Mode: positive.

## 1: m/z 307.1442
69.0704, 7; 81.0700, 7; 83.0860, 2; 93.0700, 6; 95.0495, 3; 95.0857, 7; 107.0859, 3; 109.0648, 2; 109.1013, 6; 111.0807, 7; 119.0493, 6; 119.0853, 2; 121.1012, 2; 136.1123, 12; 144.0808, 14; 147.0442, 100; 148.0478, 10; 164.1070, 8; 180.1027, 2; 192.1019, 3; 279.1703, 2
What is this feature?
Tentatively O=C(C=Cc1ccc(O)cc1)NCCc1c[nH]c2ccccc12 (C19H18N2O2, [M+H]+). (p = 0.51). It comes off at 223 s.
Chance of each structure for C19H18N2O2 [M+H]+: O=C(C=Cc1ccc(O)cc1)NCCc1c[nH]c2ccccc12 (0.51) | O=C(C=Cc1ccc(O)cc1)NCCc1cc2ccccc2[nH]1 (0.03) | not listed (0.46)
Peak formulas, by exact mass: 164.1070 = C10H14NO+ (C9H5NO lost) | 147.0442 = C9H7O2+ (C10H12N2 lost) | 144.0808 = C10H10N+ (C9H9NO2 lost) | 136.1123 = C9H14N+ (C10H5NO2 lost) | 119.0493 = C8H7O+ (C11H12N2O lost) | 111.0807 = C7H11O+ (C12H8N2O lost) | 109.1013 = C8H13+ (C11H6N2O2 lost) | 95.0857 = C7H11+ | 93.0700 = C7H9+ | 81.0700 = C6H9+ | 69.0704 = C5H9+

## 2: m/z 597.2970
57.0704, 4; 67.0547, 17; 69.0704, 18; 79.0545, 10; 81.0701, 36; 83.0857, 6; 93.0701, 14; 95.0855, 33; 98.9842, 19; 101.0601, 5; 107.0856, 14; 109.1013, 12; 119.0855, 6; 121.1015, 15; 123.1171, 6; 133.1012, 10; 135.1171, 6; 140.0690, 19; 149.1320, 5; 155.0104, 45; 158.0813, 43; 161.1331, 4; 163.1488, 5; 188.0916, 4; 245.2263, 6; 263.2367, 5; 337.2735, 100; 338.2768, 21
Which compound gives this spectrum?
Low-mass fragments fit 163.1488 C12H19+, 149.1320 C11H17+, 135.1171 C10H15+, 133.1012 C10H13+, 123.1171 C9H15+, 121.1015 C9H13+, 119.0855 C9H11+, 109.1013 C8H13+, 107.0856 C8H11+, 95.0855 C7H11+, 93.0701 C7H9+, 83.0857 C6H11+, 81.0701 C6H9+, 79.0545 C6H7+, 69.0704 C5H9+, 67.0547 C5H7+. It comes off at 304 s.

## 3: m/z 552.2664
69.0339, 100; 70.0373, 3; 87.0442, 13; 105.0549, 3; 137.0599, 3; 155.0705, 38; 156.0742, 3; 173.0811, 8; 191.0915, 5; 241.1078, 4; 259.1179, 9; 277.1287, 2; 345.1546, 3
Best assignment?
[M+NH4]+ of C24H38O13, probably CC(O)CC(=O)OC(C)CC(=O)OC(C)CC(=O)OC(C)CC(=O)OC(C)CC(=O)OC(C)CC(=O)O. Class: Carboxylic acids and derivatives. (p = 0.79). It comes off at 245 s.
Chance of each structure for C24H38O13 [M+NH4]+: CC(O)CC(=O)OC(C)CC(=O)OC(C)CC(=O)OC(C)CC(=O)OC(C)CC(=O)OC(C)CC(=O)O (0.79) | not listed (0.21)
Peak formulas, by exact mass: 259.1179 = C12H19O6+ | 191.0915 = C8H15O5+ | 173.0811 = C8H13O4+ | 155.0705 = C8H11O3+ | 87.0442 = C4H7O2+ | 69.0339 = C4H5O+

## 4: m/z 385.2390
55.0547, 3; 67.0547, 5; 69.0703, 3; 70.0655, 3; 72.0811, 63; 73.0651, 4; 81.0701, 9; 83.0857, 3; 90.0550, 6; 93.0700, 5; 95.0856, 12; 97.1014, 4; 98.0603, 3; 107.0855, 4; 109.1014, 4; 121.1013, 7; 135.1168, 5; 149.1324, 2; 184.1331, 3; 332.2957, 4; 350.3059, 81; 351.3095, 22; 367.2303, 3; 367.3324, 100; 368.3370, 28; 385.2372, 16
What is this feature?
Low-mass fragments fit 135.1168 C10H15+, 121.1013 C9H13+, 95.0856 C7H11+, 90.0550 C3H8NO2+, 81.0701 C6H9+, 72.0811 C4H10N+. It comes off at 255 s.

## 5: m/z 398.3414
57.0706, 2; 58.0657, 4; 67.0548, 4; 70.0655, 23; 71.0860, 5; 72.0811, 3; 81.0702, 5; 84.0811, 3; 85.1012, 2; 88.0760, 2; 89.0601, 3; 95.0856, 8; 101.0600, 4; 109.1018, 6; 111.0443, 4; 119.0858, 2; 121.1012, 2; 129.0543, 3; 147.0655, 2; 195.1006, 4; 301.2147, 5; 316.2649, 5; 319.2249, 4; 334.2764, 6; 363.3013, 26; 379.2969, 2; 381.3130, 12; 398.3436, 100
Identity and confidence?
Ion formula probably C27H44NO+. This scan alone may not settle the call. It comes off at 237 s.

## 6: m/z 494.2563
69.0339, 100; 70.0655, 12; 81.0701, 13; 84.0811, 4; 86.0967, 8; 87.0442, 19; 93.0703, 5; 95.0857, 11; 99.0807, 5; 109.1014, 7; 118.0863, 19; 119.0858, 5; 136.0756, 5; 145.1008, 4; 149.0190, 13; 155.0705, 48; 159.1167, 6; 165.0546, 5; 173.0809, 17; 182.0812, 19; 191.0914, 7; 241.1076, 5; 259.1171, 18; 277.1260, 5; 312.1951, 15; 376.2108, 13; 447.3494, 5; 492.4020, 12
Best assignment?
Low-mass fragments fit 159.1167 C12H15+, 118.0863 C5H12NO2+, 109.1014 C8H13+, 95.0857 C7H11+, 87.0442 C4H7O2+, 86.0967 C5H12N+, 81.0701 C6H9+, 70.0655 C4H8N+, 69.0339 C4H5O+. Tentative formulas, best first: C26H40NO6S+ (score 0.36, explains 91%). It comes off at 222 s.

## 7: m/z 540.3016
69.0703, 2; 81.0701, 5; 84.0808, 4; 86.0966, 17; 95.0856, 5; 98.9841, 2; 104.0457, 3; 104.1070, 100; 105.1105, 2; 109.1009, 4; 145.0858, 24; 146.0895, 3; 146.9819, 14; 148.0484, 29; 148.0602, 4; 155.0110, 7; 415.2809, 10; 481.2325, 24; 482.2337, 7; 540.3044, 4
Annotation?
Tentatively the lipid LPC 18:3 (C26H48NO7P, [M+Na]+). (p = 0.55). It comes off at 297 s.
Peak formulas, by exact mass: 540.3044 = precursor | 481.2325 = C23H39NaO7P+ (C3H9N lost) | 146.9819 = C2H5NaO4P+ | 145.0858 = C7H13O3+ | 104.1070 = C5H14NO+ | 95.0856 = C7H11+ | 86.0966 = C5H12N+ | 84.0808 = C5H10N+ | 81.0701 = C6H9+

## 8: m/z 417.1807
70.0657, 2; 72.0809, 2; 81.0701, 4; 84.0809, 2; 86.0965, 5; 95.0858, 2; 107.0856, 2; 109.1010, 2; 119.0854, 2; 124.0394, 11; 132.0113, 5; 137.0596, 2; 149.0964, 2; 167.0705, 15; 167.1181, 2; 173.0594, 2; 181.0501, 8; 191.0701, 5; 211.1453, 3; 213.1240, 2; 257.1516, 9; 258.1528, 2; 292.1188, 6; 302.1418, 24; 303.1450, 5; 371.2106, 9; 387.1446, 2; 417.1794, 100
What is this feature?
Ion formula probably C23H26N2NaO4+. Another ion of the same compound would help confirm this. (p = 0.64). It comes off at 226 s.
Peak formulas, by exact mass: 417.1794 = precursor | 302.1418 = C20H18N2O+• | 292.1188 = C16H17N2NaO2+• | 257.1516 = C15H22NaO2+ (C8H4N2O2 lost) | 191.0701 = C11H11O3+ | 181.0501 = C9H9O4+ | 173.0594 = C11H9O2+ | 167.1181 = C9H15N2O+ | 167.0705 = C9H11O3+ | 149.0964 = C10H13O+ | 137.0596 = C8H9O2+ | 124.0394 = C6H6NO2+ | 119.0854 = C9H11+ | 109.1010 = C8H13+ | 107.0856 = C8H11+ | 95.0858 = C7H11+ | 86.0965 = C5H12N+ | 84.0809 = C5H10N+ | 81.0701 = C6H9+ | 72.0809 = C4H10N+ | 70.0657 = C4H8N+

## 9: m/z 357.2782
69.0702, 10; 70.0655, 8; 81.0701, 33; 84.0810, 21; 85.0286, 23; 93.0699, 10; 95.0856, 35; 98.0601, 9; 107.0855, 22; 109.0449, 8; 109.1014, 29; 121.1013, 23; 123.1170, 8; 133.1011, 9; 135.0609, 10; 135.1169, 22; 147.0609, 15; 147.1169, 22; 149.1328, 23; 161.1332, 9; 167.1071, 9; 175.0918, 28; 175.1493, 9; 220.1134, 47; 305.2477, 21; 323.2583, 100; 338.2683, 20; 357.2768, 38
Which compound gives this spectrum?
Low-mass fragments fit 161.1332 C12H17+, 149.1328 C11H17+, 147.1169 C11H15+, 135.1169 C10H15+, 133.1011 C10H13+, 123.1170 C9H15+, 121.1013 C9H13+, 109.1014 C8H13+, 107.0855 C8H11+, 95.0856 C7H11+, 93.0699 C7H9+, 85.0286 C4H5O2+, 84.0810 C5H10N+, 81.0701 C6H9+, 70.0655 C4H8N+, 69.0702 C5H9+. Possible markers: 84.0810 (lysine or pipecolate immonium). It comes off at 288 s.

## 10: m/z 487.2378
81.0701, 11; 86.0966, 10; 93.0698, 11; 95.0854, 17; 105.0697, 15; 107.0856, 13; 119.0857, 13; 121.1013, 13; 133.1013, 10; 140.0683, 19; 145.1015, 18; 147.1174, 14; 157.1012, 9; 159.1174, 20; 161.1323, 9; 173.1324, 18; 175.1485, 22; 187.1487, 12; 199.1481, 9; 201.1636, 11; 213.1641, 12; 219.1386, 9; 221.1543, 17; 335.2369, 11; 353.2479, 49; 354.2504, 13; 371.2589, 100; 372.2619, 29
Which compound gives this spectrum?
Low-mass fragments fit 173.1324 C13H17+, 161.1323 C12H17+, 159.1174 C12H15+, 157.1012 C12H13+, 147.1174 C11H15+, 145.1015 C11H13+, 133.1013 C10H13+, 121.1013 C9H13+, 119.0857 C9H11+, 107.0856 C8H11+, 105.0697 C8H9+, 95.0854 C7H11+, 93.0698 C7H9+, 86.0966 C5H12N+, 81.0701 C6H9+. It comes off at 220 s.

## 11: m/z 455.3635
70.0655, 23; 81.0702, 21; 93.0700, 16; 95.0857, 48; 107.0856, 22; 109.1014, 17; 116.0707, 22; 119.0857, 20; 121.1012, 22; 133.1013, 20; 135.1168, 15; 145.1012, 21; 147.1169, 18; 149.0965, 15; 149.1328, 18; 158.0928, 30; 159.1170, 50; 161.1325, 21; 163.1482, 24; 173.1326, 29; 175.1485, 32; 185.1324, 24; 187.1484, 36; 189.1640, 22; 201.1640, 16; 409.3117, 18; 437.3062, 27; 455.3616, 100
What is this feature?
Low-mass fragments fit 173.1326 C13H17+, 163.1482 C12H19+, 161.1325 C12H17+, 159.1170 C12H15+, 149.1328 C11H17+, 147.1169 C11H15+, 145.1012 C11H13+, 135.1168 C10H15+, 133.1013 C10H13+, 121.1012 C9H13+, 119.0857 C9H11+, 116.0707 C5H10NO2+, 109.1014 C8H13+, 107.0856 C8H11+, 95.0857 C7H11+, 93.0700 C7H9+, 81.0702 C6H9+, 70.0655 C4H8N+. Possible markers: 70.0655 (proline immonium). Tentative formulas, best first: C29H47N2O2+ (score 0.35, explains 90%). It comes off at 256 s.

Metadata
Source: Mus musculus
Acquired on: Q Exactive
This injection: strain: C57BL/6N; method: C18 UHPLC, Q Exactive, positive mode; material: feces
Study: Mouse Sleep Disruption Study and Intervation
